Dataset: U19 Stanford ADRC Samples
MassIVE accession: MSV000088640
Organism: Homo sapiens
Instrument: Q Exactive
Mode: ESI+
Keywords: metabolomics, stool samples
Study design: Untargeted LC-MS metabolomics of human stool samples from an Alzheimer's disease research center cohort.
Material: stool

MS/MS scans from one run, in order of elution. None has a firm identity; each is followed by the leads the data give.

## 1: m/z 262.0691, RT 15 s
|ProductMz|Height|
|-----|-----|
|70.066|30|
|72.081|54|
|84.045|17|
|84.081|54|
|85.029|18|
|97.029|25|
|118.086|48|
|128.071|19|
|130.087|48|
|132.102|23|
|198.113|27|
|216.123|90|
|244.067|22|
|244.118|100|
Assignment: The ion is C11H13NNaO5+. Another ion of the same compound would help confirm this.

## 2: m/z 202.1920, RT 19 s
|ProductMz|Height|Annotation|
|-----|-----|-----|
|70.065|100|C4H8N+ (loss of C6H16N2O)|
|72.081|19|C4H10N+ (loss of C6H14N2O)|
|84.045|14|C4H6NO+ (loss of C6H18N2)|
|84.081|58|C5H10N+ (loss of C5H14N2O)|
|112.087|41||
|114.092|24|C6H12NO+ (loss of C4H12N2)|
|116.071|21||
|129.103|31|C6H13N2O+ (loss of C4H11N)|
|130.087|15||
|140.107|47||
|144.102|13||
|184.108|20||
|186.077|33||
|186.113|16||
Assignment: Best ion formula, uncertain: C10H24N3O+. (p = 0.54).
Structure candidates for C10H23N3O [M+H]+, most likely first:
- N-[4-(4-aminobutylamino)butyl]acetamide, CC(=O)NCCCCNCCCCN 0.24
- not listed 0.76

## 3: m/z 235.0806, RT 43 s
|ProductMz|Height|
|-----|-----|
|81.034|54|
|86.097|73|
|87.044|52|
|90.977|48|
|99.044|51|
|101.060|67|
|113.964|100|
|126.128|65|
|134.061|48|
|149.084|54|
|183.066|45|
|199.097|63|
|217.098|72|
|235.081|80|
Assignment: The ion is C8H12N4NaO3+. Another ion of the same compound would help confirm this.

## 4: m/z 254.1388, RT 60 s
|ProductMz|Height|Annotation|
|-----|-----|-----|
|87.044|16|C4H7O2+ (loss of C9H13NO2)|
|89.060|100|C4H9O2+ (loss of C9H11NO2)|
|105.070|19|C8H9+ (loss of C5H11NO4)|
|118.086|5|C5H12NO2+ (loss of C8H8O2)|
|133.086|61|C6H13O3+ (loss of C7H7NO)|
|137.060|10|C8H9O2+ (loss of C5H11NO2)|
|151.097|4|C6H15O4+ (loss of C7H5N)|
|177.112|6|C8H17O4+ (loss of C5H3N)|
|209.081|7|C11H13O4+ (loss of C2H7N)|
|236.128|59|C13H18NO3+ (loss of H2O)|
|237.132|10||
|237.160|4||
|239.149|61||
|254.139|18|C13H20NO4+ (precursor)|
Assignment: Best ion formula, uncertain: C13H20NO4+. (p = 0.87)

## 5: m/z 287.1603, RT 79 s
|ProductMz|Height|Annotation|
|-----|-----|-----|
|81.034|9|C5H5O+|
|84.081|100|C5H10N+|
|85.084|10||
|90.977|30||
|91.893|7||
|101.060|8|C5H9O2+ (loss of C8H14N2O3)|
|123.081|6|C8H11O+ (loss of C5H12N2O4)|
|146.093|8||
|147.081|9|C10H11O+ (loss of C3H12N2O4)|
|156.066|9|C7H10NO3+ (loss of C6H13NO2)|
|220.935|6||
|223.145|10|C12H19N2O2+ (loss of CH2O2 + H2O)|
|241.155|42|C12H21N2O3+ (loss of CH2O2)|
|287.161|22|C13H23N2O5+ (precursor)|
Assignment: Best ion formula, uncertain: C13H23N2O5+. (p = 0.83)

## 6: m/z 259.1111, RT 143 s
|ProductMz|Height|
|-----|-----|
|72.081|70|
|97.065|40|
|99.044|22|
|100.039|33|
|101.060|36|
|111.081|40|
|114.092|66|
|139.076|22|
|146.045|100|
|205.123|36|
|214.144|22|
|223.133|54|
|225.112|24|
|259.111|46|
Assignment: Low-mass fragments fit 139.076 C8H11O2+, 114.092 C6H12NO+, 111.081 C7H11O+, 101.060 C5H9O2+, 100.039 C4H6NO2+, 99.044 C5H7O2+, 97.065 C6H9O+, 72.081 C4H10N+. Formula: undetermined. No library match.

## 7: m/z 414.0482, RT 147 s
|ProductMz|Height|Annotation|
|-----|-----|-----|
|57.034|10|C3H5O+|
|85.029|98|C4H5O2+|
|87.044|13|C4H7O2+|
|89.060|14|C4H9O2+|
|103.039|93|C4H7O3+|
|121.005|19|C4H6ClO2+|
|133.086|11|C6H13O3+|
|145.005|14|C6H6ClO2+|
|163.016|22|C6H8ClO3+|
|180.982|23|C6H7Cl2O2+|
|198.993|100|C6H9Cl2O3+|
|200.990|28||
|216.019|14|C6H12Cl2NO3+ (loss of C6H11ClO5)|
|216.064|11|C6H15ClNO5+ (loss of C6H8Cl2O3)|
Assignment: Likely Sucralose, OCC1OC(OC2(CCl)OC(CCl)C(O)C2O)C(O)C(O)C1Cl or a close isomer (C12H19Cl3O8, [M+NH4]+). (p = 0.84).
Structure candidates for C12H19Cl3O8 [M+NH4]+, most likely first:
- Sucralose, OCC1OC(OC2(CCl)OC(CCl)C(O)C2O)C(O)C(O)C1Cl 0.44
- OCC1OC(CCl)(OC2OC(CCl)C(Cl)C(O)C2O)C(O)C1O 0.08
- OC1C(CCl)OC(OC2(CCl)OC(CCl)C(O)C2O)C(O)C1O 0.06
- OCC1(OC2OC(CCl)C(Cl)C(O)C2O)OC(CCl)C(O)C1O 0.05
- not listed 0.37

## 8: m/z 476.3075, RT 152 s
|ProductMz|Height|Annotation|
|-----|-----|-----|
|69.034|34|C4H5O+|
|85.029|32|C4H5O2+|
|87.044|46|C4H7O2+|
|89.060|32|C4H9O2+|
|97.029|62|C5H5O2+|
|107.049|74|C7H7O+|
|115.039|100|C5H7O3+|
|115.076|28|C6H11O2+|
|133.050|67|C5H9O4+|
|133.086|21|C6H13O3+|
|149.060|38|C9H9O2+|
|149.096|35|C10H13O+|
|150.076|17|C5H12NO4+|
|173.097|18|C12H13O+|
Assignment: [M+NH4]+ of C20H42O11; best candidate, uncertain: decaethylene glycol, OCCOCCOCCOCCOCCOCCOCCOCCOCCOCCO. Class: Organooxygen compounds. (p = 0.51).
Structure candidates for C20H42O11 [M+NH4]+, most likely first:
- decaethylene glycol, OCCOCCOCCOCCOCCOCCOCCOCCOCCOCCO 0.51
- not listed 0.49

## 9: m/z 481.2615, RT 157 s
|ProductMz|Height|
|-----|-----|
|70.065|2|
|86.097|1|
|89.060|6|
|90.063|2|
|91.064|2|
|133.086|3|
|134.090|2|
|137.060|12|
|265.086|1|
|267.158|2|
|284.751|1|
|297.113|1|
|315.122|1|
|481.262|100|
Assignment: Low-mass fragments fit 137.060 C8H9O2+, 133.086 C6H13O3+, 89.060 C4H9O2+, 86.097 C5H12N+, 70.065 C4H8N+. Possible markers: 133.086 (polyethylene glycol unit), 89.060 (polyethylene glycol unit). Formula: undetermined. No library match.

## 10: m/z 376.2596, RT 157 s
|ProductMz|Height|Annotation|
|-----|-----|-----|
|86.097|17|C5H12N+|
|93.070|24|C7H9+|
|98.060|47|C5H8NO+|
|116.071|30|C5H10NO2+|
|120.081|14|C8H10N+|
|121.101|80|C9H13+|
|124.076|31|C7H10NO+|
|150.092|35|C9H12NO+|
|206.154|100|C13H20NO+ (loss of C8H14N2O2)|
|207.158|13||
|233.165|14|C14H21N2O+ (loss of C7H13NO2)|
|235.144|12|C13H19N2O2+ (loss of C8H15NO)|
|291.207|13|C17H27N2O2+ (loss of C4H7NO)|
|376.260|18|C21H34N3O3+ (precursor)|
Assignment: Best ion formula, uncertain: C21H34N3O3+. Another ion of the same compound would help confirm this. (p = 0.78)

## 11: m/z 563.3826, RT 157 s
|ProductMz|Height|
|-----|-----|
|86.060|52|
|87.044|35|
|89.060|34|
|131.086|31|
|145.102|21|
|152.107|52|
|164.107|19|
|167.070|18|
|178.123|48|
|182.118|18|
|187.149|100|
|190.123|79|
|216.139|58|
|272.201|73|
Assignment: Candidate ion formulas, none certain: C28H56N2O7P+ 0.82; C30H51N4O6+ 0.16. If right, neutral C28H55N2O7P, [M+H]+. Under C28H56N2O7P+: main product ions: 272.201 C18H26NO+, 216.139 C14H18NO+, 190.123 C12H16NO+, 187.149 C14H19+, 182.118 C10H16NO2+, 178.123 C11H16NO+, 167.070 C9H11O3+, 164.107 C10H14NO+, 152.107 C9H14NO+, 145.102 C11H13+, 131.086 C10H11+, 87.044 C4H7O2+, 86.060 C4H8NO+. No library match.

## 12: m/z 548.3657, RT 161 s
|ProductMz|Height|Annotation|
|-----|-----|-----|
|87.044|24|C4H7O2+|
|89.060|100|C4H9O2+|
|98.060|10||
|124.076|13||
|133.086|58|C6H13O3+|
|147.117|64|C11H15+|
|150.092|20|C9H12NO+|
|176.107|16|C11H14NO+|
|177.113|14|C8H17O4+|
|232.170|44|C15H22NO+|
|235.144|12||
|261.160|10||
|402.276|7||
|487.328|13||
Assignment: The ion is C24H54NO12+. Class: Organooxygen compounds. A better scan would help confirm this. (p = 0.95)

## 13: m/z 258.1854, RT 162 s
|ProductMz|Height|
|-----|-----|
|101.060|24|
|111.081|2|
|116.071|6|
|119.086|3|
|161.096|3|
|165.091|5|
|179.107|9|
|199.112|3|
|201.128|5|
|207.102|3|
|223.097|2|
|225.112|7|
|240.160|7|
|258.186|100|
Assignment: Precursor loses C3H9N to 199.112. Low-mass fragments fit 119.086 C9H11+, 111.081 C7H11O+. Formula: undetermined. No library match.

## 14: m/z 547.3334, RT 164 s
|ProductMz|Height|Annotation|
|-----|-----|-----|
|59.050|6|C3H7O+|
|87.044|14|C4H7O2+|
|89.060|32|C4H9O2+ (piece *CCOCCO)|
|103.039|100|C4H7O3+|
|103.075|7|C5H11O2+|
|131.071|5|C6H11O3+|
|133.086|18|C6H13O3+ (piece *CCOCCOCCO)|
|147.066|11|C6H11O4+|
|177.113|3||
|191.092|3||
|235.118|4||
Assignment: [M+H]+ of C24H50O13, probably dodecaethylene glycol, OCCOCCOCCOCCOCCOCCOCCOCCOCCOCCOCCOCCO. (p = 0.87).
Structure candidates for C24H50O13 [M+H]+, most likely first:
- dodecaethylene glycol, OCCOCCOCCOCCOCCOCCOCCOCCOCCOCCOCCOCCO 0.87
- not listed 0.13

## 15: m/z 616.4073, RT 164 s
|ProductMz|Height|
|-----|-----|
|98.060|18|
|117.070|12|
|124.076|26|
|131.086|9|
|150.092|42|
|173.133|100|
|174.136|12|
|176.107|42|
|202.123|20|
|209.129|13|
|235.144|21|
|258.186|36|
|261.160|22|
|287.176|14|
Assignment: Low-mass fragments fit 173.133 C13H17+, 150.092 C9H12NO+, 131.086 C10H11+, 124.076 C7H10NO+, 117.070 C9H9+, 98.060 C5H8NO+. Formula: undetermined. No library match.

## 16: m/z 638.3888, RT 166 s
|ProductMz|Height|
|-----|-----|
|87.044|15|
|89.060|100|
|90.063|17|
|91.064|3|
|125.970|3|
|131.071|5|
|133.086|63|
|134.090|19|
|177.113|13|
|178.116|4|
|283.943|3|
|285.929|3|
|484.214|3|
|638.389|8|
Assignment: Low-mass fragments fit 133.086 C6H13O3+, 89.060 C4H9O2+, 87.044 C4H7O2+. Possible markers: 133.086 (polyethylene glycol unit), 89.060 (polyethylene glycol unit). Formula: undetermined. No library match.

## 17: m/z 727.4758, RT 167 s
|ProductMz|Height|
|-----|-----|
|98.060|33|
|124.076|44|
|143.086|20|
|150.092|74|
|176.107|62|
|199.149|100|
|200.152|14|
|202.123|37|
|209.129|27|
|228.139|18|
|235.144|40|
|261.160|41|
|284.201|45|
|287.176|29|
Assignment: Low-mass fragments fit 150.092 C9H12NO+, 143.086 C11H11+, 124.076 C7H10NO+, 98.060 C5H8NO+. Candidate ion formulas, none certain: C38H67N2O11+ 0.22. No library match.

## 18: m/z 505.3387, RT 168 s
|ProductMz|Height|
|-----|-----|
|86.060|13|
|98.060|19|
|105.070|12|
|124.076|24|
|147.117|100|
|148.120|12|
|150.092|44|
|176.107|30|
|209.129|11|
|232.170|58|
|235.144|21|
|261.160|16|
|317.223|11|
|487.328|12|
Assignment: Precursor loses H2O to 487.328. Candidate ion formulas, none certain: C27H45N4O5+ 0.62. If right, neutral C27H44N4O5, [M+H]+. Under C27H45N4O5+: main product ions: 487.328 C27H43N4O4+, 317.223 C19H29N2O2+, 261.160 C15H21N2O2+, 235.144 C13H19N2O2+, 232.170 C15H22NO+, 209.129 C11H17N2O2+, 176.107 C11H14NO+, 150.092 C9H12NO+, 147.117 C11H15+, 124.076 C7H10NO+, 105.070 C8H9+, 98.060 C5H8NO+, 86.060 C4H8NO+. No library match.

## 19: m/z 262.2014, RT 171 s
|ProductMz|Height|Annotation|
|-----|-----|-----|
|83.086|21|C6H11+ (loss of C7H17NO4)|
|97.101|80|C7H13+ (loss of C6H15NO4)|
|107.086|25|C8H11+ (loss of C5H17NO4)|
|109.101|83|C8H13+ (loss of C5H15NO4)|
|123.081|23|C8H11O+ (loss of C5H17NO3)|
|125.096|100|C8H13O+ (loss of C5H15NO3)|
|127.112|70|C8H15O+ (loss of C5H13NO3)|
|151.112|31|C10H15O+ (loss of C3H13NO3)|
|171.102|31||
|189.113|67|C9H17O4+ (loss of C4H11N)|
|209.154|65|C13H21O2+ (loss of 2 H2O + NH3)|
|227.128|81||
|227.164|88|C13H23O3+ (loss of H2O + NH3)|
|245.139|55||
Assignment: Best ion formula, uncertain: C13H28NO4+. (p = 0.55)

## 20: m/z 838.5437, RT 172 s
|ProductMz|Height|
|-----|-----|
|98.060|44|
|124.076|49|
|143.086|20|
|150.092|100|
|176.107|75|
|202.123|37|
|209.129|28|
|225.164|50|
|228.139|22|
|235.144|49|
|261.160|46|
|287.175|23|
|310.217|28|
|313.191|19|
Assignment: Low-mass fragments fit 150.092 C9H12NO+, 143.086 C11H11+, 124.076 C7H10NO+, 98.060 C5H8NO+. Formula: undetermined. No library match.

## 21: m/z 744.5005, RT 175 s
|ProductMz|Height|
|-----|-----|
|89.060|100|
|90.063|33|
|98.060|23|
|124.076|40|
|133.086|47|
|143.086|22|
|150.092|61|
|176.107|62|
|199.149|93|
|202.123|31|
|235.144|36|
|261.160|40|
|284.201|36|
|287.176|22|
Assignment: Low-mass fragments fit 150.092 C9H12NO+, 143.086 C11H11+, 133.086 C6H13O3+, 124.076 C7H10NO+, 98.060 C5H8NO+, 89.060 C4H9O2+. Possible markers: 133.086 (polyethylene glycol unit), 89.060 (polyethylene glycol unit). Formula: undetermined. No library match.

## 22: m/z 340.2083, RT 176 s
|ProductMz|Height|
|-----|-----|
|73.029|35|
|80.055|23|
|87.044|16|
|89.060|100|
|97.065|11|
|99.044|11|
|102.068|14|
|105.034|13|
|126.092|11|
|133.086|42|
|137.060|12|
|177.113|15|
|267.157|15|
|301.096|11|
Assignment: Low-mass fragments fit 137.060 C8H9O2+, 133.086 C6H13O3+, 126.092 C7H12NO+, 99.044 C5H7O2+, 97.065 C6H9O+, 89.060 C4H9O2+, 87.044 C4H7O2+, 73.029 C3H5O2+. Possible markers: 133.086 (polyethylene glycol unit), 89.060 (polyethylene glycol unit). Formula: undetermined. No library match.

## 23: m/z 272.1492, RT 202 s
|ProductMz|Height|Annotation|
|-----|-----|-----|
|95.086|7|C7H11+ (loss of C6H11NO5)|
|99.044|28|C5H7O2+ (loss of C8H15NO3)|
|105.034|7|C7H5O+ (loss of C6H17NO4)|
|123.081|9|C8H11O+ (loss of C5H11NO4)|
|139.076|10|C8H11O2+ (loss of C5H11NO3)|
|147.081|10|C10H11O+ (loss of C3H11NO4)|
|149.060|100|C9H9O2+ (loss of C4H13NO3)|
|150.063|10||
|213.128|9||
|215.143|25||
|219.138|11||
|237.149|42||
|238.152|8||
|255.123|19|C13H19O5+ (loss of NH3)|
Assignment: [M+NH4]+ of C13H18O5; best candidate, uncertain: 2-[2-(2-hydroxyethoxy)ethoxy]ethyl benzoate, O=C(OCCOCCOCCO)c1ccccc1. (p = 0.53).
Structure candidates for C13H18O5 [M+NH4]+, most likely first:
- 2-[2-(2-hydroxyethoxy)ethoxy]ethyl benzoate, O=C(OCCOCCOCCO)c1ccccc1 0.53
- not listed 0.47

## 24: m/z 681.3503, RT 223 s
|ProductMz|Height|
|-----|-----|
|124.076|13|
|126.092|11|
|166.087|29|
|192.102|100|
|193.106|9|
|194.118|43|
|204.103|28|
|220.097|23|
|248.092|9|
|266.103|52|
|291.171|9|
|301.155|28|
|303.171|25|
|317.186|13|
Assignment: Low-mass fragments fit 126.092 C7H12NO+, 124.076 C7H10NO+. Formula: undetermined. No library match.

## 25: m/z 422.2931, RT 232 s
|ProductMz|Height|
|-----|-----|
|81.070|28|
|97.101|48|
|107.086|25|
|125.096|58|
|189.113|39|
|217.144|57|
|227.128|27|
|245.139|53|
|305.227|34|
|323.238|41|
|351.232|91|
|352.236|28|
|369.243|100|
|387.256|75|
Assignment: Precursor loses H2O + NH3 to 387.256. Low-mass fragments fit 125.096 C8H13O+, 107.086 C8H11+, 97.101 C7H13+, 81.070 C6H9+. Formula: undetermined. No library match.

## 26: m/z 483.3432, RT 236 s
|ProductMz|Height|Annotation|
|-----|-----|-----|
|59.050|20|C3H7O+|
|99.044|16|C5H7O2+|
|101.060|18|C5H9O2+|
|109.101|16|C8H13+|
|161.096|28|C11H13O+|
|209.133|23|C16H17+|
|213.164|25|C16H21+|
|227.143|17|C16H19O+|
|319.243|22|C24H31+ (loss of C2H16N2O6)|
|337.253|37|C24H33O+ (loss of C2H14N2O5)|
|412.284|58|C26H38NO3+ (loss of H9NO3)|
|413.307|100||
|430.298|33||
|431.316|23||
Assignment: The ion is C26H47N2O6+. Class: Steroids and steroid derivatives. (p = 1.00)

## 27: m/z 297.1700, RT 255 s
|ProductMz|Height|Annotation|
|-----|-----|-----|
|59.050|34|C3H7O+|
|69.070|12|C5H9+|
|81.070|13|C6H9+|
|83.086|7|C6H11+|
|87.044|11|C4H7O2+|
|95.086|13|C7H11+|
|97.065|8|C6H9O+|
|97.101|9|C7H13+|
|105.034|61|C7H5O+ (loss of C9H20O4)|
|109.101|11|C8H13+ (loss of C8H12O5)|
|121.102|7|C9H13+ (loss of C7H12O5)|
|123.081|10|C8H11O+ (loss of C8H14O4)|
|163.076|100|C10H11O2+ (loss of C6H14O3)|
|164.079|14||
Assignment: Likely formula C16H24O5 ([M+H]+, ion C16H25O5+). Class: Benzene and substituted derivatives. (p = 0.90).
Structure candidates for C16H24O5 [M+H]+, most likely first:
- CC(CO)OCC(C)OCC(C)OC(=O)c1ccccc1 0.18
- 2-[2-(2-hydroxypropoxy)propoxy]propyl benzoate, CC(O)COC(C)COC(C)COC(=O)c1ccccc1 0.05
- not listed 0.77

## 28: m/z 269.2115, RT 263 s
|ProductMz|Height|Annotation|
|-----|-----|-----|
|67.055|11|C5H7+|
|71.086|40|C5H11+ (loss of C11H18O3)|
|81.070|18|C6H9+ (loss of C10H20O3)|
|95.086|15|C7H11+ (loss of C9H18O3)|
|99.081|25|C6H11O+ (loss of C10H18O2)|
|107.086|9|C8H11+ (loss of C8H18O3)|
|109.101|12|C8H13+ (loss of C8H16O3)|
|119.086|10|C9H11+ (loss of C7H18O3)|
|121.101|9|C9H13+ (loss of C7H16O3)|
|135.117|27|C10H15+ (loss of C6H14O3)|
|167.086|100||
|168.089|8||
|233.190|8|C16H25O+ (loss of 2 H2O)|
|251.201|25|C16H27O2+ (loss of H2O)|
Assignment: The ion is C16H29O3+. (p = 1.00)

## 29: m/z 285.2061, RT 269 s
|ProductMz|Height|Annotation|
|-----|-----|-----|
|69.070|22|C5H9+|
|81.070|26|C6H9+|
|95.049|32|C6H7O+ (loss of C10H22O3)|
|95.086|22|C7H11+ (loss of C9H18O4)|
|97.065|18|C6H9O+ (loss of C10H20O3)|
|97.101|22|C7H13+ (loss of C9H16O4)|
|107.086|26|C8H11+ (loss of C8H18O4)|
|109.101|19|C8H13+ (loss of C8H16O4)|
|135.117|19|C10H15+ (loss of C6H14O4)|
|167.086|40||
|168.089|15||
|249.185|84|C16H25O2+ (loss of 2 H2O)|
|250.188|23||
|267.196|100|C16H27O3+ (loss of H2O)|
Assignment: Likely formula C16H28O4 ([M+H]+, ion C16H29O4+). (p = 0.76)
